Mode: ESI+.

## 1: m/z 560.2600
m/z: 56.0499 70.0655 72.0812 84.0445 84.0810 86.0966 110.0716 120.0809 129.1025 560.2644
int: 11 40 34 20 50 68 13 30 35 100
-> Low-mass fragments fit 129.1025 C6H13N2O+, 86.0966 C5H12N+, 84.0810 C5H10N+, 72.0812 C4H10N+, 70.0655 C4H8N+. Tentative formulas, best first: C28H38N3O9+ (score 0.25, explains 98%). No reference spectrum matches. Retention 225 s.

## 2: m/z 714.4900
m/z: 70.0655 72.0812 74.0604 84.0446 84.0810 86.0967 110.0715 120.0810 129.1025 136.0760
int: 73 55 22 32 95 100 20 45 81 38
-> Low-mass fragments fit 129.1025 C6H13N2O+, 86.0967 C5H12N+, 84.0810 C5H10N+, 72.0812 C4H10N+, 70.0655 C4H8N+. Tentative formulas, best first: C37H68N3O10+ (score 0.71, explains 94%). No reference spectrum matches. Retention 234 s.

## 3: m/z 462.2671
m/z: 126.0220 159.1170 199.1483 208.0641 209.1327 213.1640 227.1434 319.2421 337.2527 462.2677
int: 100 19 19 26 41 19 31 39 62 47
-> Tentative composition C26H40NO4S+. Confidence 0.64. Retention 251 s.

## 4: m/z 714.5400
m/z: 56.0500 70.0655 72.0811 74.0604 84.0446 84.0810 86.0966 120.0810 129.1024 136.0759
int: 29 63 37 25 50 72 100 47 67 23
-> Low-mass fragments fit 129.1024 C6H13N2O+, 86.0966 C5H12N+, 84.0810 C5H10N+, 84.0446 C4H6NO+, 70.0655 C4H8N+. No formula scored well. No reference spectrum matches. Retention 242 s.

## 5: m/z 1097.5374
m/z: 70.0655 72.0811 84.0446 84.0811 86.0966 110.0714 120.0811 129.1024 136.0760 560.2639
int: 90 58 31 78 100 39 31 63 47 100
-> Low-mass fragments fit 129.1024 C6H13N2O+, 86.0966 C5H12N+, 84.0811 C5H10N+, 72.0811 C4H10N+, 70.0655 C4H8N+. No formula scored well. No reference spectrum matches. Retention 250 s.

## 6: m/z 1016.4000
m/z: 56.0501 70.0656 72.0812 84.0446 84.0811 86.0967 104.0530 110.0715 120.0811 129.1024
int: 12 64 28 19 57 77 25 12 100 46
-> Low-mass fragments fit 129.1024 C6H13N2O+, 120.0811 C8H10N+, 86.0967 C5H12N+, 84.0811 C5H10N+, 70.0656 C4H8N+. No formula scored well. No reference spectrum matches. Retention 229 s.

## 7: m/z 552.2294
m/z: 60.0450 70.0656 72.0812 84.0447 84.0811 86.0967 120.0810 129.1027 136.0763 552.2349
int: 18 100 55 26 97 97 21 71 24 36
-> Low-mass fragments fit 129.1027 C6H13N2O+, 86.0967 C5H12N+, 84.0811 C5H10N+, 72.0812 C4H10N+, 70.0656 C4H8N+. No formula scored well. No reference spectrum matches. Retention 238 s.

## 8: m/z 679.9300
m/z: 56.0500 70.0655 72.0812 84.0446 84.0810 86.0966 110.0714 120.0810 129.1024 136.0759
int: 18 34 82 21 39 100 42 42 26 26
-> Low-mass fragments fit 120.0810 C8H10N+, 110.0714 C5H8N3+, 86.0966 C5H12N+, 84.0810 C5H10N+, 72.0812 C4H10N+. No formula scored well. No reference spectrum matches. Retention 275 s.

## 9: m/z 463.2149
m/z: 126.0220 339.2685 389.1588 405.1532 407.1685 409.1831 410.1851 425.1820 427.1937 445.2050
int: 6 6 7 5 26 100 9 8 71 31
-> Neutral losses: H2O to 445.2050, 2 H2O to 427.1937, 3 H2O to 409.1831. Tentative formulas, best first: C25H35O6S+ (score 0.47, explains 55%). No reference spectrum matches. Retention 296 s.

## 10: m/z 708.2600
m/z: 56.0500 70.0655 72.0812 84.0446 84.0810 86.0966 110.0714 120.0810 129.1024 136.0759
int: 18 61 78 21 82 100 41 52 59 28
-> Low-mass fragments fit 129.1024 C6H13N2O+, 86.0966 C5H12N+, 84.0810 C5H10N+, 72.0812 C4H10N+, 70.0655 C4H8N+. No formula scored well. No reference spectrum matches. Retention 264 s.

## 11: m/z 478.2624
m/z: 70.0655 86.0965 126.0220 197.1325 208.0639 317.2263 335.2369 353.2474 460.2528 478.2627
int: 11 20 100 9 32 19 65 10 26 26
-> Neutral losses: H2O to 460.2528. The ion is C26H40NO5S+. Likely class: Steroids and steroid derivatives. Confidence 0.99. Retention 244 s.
Ranked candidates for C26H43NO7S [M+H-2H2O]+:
  0.12 7-oxo-taurodeoxycholate, CC(CCC(=O)NCCS(=O)(=O)O)C1CCC2C3C(=O)CC4CC(O)CCC4(C)C3CC(O)C12C
  0.88 other

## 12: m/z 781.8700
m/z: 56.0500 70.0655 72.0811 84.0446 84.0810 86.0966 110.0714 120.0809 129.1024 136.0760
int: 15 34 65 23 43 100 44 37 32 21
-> Low-mass fragments fit 120.0809 C8H10N+, 110.0714 C5H8N3+, 86.0966 C5H12N+, 84.0810 C5H10N+, 72.0811 C4H10N+. No formula scored well. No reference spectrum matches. Retention 279 s.

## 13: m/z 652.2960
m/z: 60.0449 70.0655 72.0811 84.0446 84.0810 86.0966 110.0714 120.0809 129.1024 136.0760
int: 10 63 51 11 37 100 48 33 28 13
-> Low-mass fragments fit 110.0714 C5H8N3+, 86.0966 C5H12N+, 84.0810 C5H10N+, 72.0811 C4H10N+, 70.0655 C4H8N+. No formula scored well. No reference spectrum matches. Retention 263 s.

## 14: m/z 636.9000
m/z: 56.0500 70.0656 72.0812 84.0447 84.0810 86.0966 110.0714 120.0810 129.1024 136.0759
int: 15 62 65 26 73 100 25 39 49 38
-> Low-mass fragments fit 129.1024 C6H13N2O+, 86.0966 C5H12N+, 84.0810 C5H10N+, 72.0812 C4H10N+, 70.0656 C4H8N+. No formula scored well. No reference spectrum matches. Retention 263 s.

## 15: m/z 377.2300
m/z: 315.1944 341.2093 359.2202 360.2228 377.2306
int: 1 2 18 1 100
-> Neutral losses: H2O to 359.2202. Tentatively dinoprost, CCCCCC(O)C=CC1C(O)CC(O)C1CC=CCCCC(=O)O (C20H34O5, [M+Na]+). Likely class: Fatty Acyls. Confidence 0.68. Retention 264 s.
Ranked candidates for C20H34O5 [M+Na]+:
  0.68 dinoprost, CCCCCC(O)C=CC1C(O)CC(O)C1CC=CCCCC(=O)O
  0.05 5-F2c-IsoP, CCCCCC=CCC1C(O)CC(O)C1C=CC(O)CCCC(=O)O
  0.04 CCCCCC1C(=O)CC(O)C1C=CC(O)CCCCCCC(=O)O
  0.04 CCC(O)C=CC1C(O)CC(O)C1CC=CCCCCCCC(=O)O
  0.19 other

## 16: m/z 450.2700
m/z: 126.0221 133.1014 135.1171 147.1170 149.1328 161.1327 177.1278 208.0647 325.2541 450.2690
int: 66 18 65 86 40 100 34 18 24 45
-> Tentatively CC(CC(=O)NCCS(=O)(=O)O)C1CCC2C3C(O)CC4CC(O)CCC4(C)C3CCC12C or a related isomer (C25H43NO6S, [M+H-2H2O]+). Likely class: Steroids and steroid derivatives. Confidence 0.68. Retention 227 s.

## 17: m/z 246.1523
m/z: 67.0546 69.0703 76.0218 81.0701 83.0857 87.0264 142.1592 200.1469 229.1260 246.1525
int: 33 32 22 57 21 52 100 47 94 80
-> Neutral losses: NH3 to 229.1260, CH2O2 to 200.1469. [M+H]+ of C12H23NO2S, probably 2-octyl-1,3-thiazolidine-4-carboxylic acid, CCCCCCCCC1NC(C(=O)O)CS1. Likely class: Carboxylic acids and derivatives. Confidence 0.70. Retention 260 s.
Ranked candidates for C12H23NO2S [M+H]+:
  0.70 2-octyl-1,3-thiazolidine-4-carboxylic acid, CCCCCCCCC1NC(C(=O)O)CS1
  0.30 other

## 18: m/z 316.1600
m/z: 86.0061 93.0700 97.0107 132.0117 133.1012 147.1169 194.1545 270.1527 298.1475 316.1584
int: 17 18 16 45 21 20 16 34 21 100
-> Tentative composition C15H26NO4S+. Confidence 0.79. Retention 224 s.

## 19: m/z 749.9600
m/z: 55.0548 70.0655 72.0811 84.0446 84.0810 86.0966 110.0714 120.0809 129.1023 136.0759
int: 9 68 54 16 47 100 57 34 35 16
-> Low-mass fragments fit 110.0714 C5H8N3+, 86.0966 C5H12N+, 84.0810 C5H10N+, 72.0811 C4H10N+, 70.0655 C4H8N+. No formula scored well. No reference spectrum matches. Retention 265 s.

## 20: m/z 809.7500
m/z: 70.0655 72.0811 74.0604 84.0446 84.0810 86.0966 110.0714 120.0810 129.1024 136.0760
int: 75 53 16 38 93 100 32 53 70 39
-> Low-mass fragments fit 129.1024 C6H13N2O+, 86.0966 C5H12N+, 84.0810 C5H10N+, 72.0811 C4H10N+, 70.0655 C4H8N+. No formula scored well. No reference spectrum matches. Retention 240 s.

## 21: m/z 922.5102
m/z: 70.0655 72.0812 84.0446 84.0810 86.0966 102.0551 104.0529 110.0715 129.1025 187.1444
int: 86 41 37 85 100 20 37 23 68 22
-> Low-mass fragments fit 129.1025 C6H13N2O+, 86.0966 C5H12N+, 84.0810 C5H10N+, 72.0812 C4H10N+, 70.0655 C4H8N+. No formula scored well. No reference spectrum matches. Retention 226 s.

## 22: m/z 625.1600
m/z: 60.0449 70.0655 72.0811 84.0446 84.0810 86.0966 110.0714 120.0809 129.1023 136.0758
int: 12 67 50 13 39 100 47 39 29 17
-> Low-mass fragments fit 120.0809 C8H10N+, 110.0714 C5H8N3+, 86.0966 C5H12N+, 72.0811 C4H10N+, 70.0655 C4H8N+. No formula scored well. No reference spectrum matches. Retention 263 s.

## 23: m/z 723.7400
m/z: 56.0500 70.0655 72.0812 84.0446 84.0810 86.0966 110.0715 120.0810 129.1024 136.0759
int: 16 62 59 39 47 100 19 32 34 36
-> Low-mass fragments fit 86.0966 C5H12N+, 84.0810 C5H10N+, 84.0446 C4H6NO+, 72.0812 C4H10N+, 70.0655 C4H8N+. No formula scored well. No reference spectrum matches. Retention 285 s.

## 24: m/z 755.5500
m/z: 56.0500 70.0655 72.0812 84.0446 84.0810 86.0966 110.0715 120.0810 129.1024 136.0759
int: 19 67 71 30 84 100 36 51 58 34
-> Low-mass fragments fit 129.1024 C6H13N2O+, 86.0966 C5H12N+, 84.0810 C5H10N+, 72.0812 C4H10N+, 70.0655 C4H8N+. No formula scored well. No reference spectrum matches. Retention 267 s.

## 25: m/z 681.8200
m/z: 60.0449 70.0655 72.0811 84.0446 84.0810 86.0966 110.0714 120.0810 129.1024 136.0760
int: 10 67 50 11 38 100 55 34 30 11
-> Low-mass fragments fit 110.0714 C5H8N3+, 86.0966 C5H12N+, 84.0810 C5H10N+, 72.0811 C4H10N+, 70.0655 C4H8N+. No formula scored well. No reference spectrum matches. Retention 263 s.

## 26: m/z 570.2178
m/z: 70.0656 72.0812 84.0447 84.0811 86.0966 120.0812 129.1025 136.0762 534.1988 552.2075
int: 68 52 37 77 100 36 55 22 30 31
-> Neutral losses: H2O to 552.2075, 2 H2O to 534.1988. Low-mass fragments fit 129.1025 C6H13N2O+, 86.0966 C5H12N+, 84.0811 C5H10N+, 72.0812 C4H10N+, 70.0656 C4H8N+. No formula scored well. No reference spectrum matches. Retention 225 s.

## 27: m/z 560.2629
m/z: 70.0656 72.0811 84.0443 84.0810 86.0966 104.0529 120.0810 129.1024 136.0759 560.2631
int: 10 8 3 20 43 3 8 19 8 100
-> Low-mass fragments fit 129.1024 C6H13N2O+, 120.0810 C8H10N+, 86.0966 C5H12N+, 84.0810 C5H10N+, 70.0656 C4H8N+. No formula scored well. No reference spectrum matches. Retention 255 s.

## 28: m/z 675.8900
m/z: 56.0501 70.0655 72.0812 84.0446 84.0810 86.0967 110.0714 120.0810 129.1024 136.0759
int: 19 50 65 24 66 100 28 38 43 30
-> Low-mass fragments fit 129.1024 C6H13N2O+, 86.0967 C5H12N+, 84.0810 C5H10N+, 72.0812 C4H10N+, 70.0655 C4H8N+. No formula scored well. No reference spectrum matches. Retention 276 s.

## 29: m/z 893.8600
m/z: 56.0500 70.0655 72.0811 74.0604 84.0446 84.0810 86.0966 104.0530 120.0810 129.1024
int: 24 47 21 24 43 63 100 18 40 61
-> Low-mass fragments fit 129.1024 C6H13N2O+, 86.0966 C5H12N+, 84.0810 C5H10N+, 84.0446 C4H6NO+, 70.0655 C4H8N+. No formula scored well. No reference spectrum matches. Retention 245 s.

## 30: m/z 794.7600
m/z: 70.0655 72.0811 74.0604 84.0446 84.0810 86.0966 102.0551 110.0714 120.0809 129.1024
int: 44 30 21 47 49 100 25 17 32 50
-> Low-mass fragments fit 129.1024 C6H13N2O+, 86.0966 C5H12N+, 84.0810 C5H10N+, 84.0446 C4H6NO+, 70.0655 C4H8N+. No formula scored well. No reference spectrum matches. Retention 246 s.

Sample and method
Sample origin: Mus musculus
MS platform: Q Exactive
Study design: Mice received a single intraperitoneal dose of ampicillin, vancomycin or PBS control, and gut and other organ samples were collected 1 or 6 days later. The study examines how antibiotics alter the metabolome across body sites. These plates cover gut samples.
This injection: material: jejunum; extract: methanol-water (1:1); method: reverse phase C18, positive ESI, Q Exactive
Dataset: ABX 3D Mouse Plates 1-16
Keywords: 3DMouse
Accession: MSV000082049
